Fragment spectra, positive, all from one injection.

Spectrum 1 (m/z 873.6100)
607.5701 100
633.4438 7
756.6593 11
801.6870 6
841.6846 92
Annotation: Tentatively the lipid PC 42:9 (C50H82NO8P, [M+NH4]+). Much of the strong signal is not assigned to this ion. Eluted at 52.1 min.

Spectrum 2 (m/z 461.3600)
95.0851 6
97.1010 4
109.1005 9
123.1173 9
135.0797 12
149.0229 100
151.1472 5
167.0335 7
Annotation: Fragments: 167.0335 C8H7O4+, 149.0229 C8H5O3+, 135.0797 C9H11O+, 123.1173 C9H15+, 109.1005 C8H13+, 95.0851 C7H11+. Tentatively 1-O-decyl 2-O-(9-methyldecyl) benzene-1,2-dicarboxylate, CCCCCCCCCCOC(=O)c1ccccc1C(=O)OCCCCCCCCC(C)C or a related isomer (C29H48O4, [M+H]+). Likely class: Benzene and substituted derivatives. (p = 0.51). Eluted at 52.1 min.
Ranked candidates for C29H48O4 [M+H]+: 1-O-decyl 2-O-undecyl benzene-1,2-dicarboxylate, CCCCCCCCCCCOC(=O)c1ccccc1C(=O)OCCCCCCCCCC (0.25) | CCCCCCCCCCCCCCOC(=O)c1ccccc1C(=O)OC(C(C)C)C(C)C (0.04) | 2-O-heptan-2-yl 1-O-tetradecyl benzene-1,2-dicarboxylate, CCCCCCCCCCCCCCOC(=O)c1ccccc1C(=O)OC(C)CCCCC (0.03) | 1-O-decyl 2-O-(9-methyldecyl) benzene-1,2-dicarboxylate, CCCCCCCCCCOC(=O)c1ccccc1C(=O)OCCCCCCCCC(C)C (0.03) | none of these (0.65)

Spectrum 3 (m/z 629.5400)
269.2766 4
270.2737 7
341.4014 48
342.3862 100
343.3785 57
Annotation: Best ion formula, uncertain: C41H71O4+. What was isolated is the M+2 isotope of that ion. Eluted at 51.9 min.

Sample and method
Sample origin: Homo sapiens
Instrument: LTQ Orbitrap Velos
Material: primary lung fibroblasts
Method: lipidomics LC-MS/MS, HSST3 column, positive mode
Treatment: mock infection (control)
Time: 48 h
Project: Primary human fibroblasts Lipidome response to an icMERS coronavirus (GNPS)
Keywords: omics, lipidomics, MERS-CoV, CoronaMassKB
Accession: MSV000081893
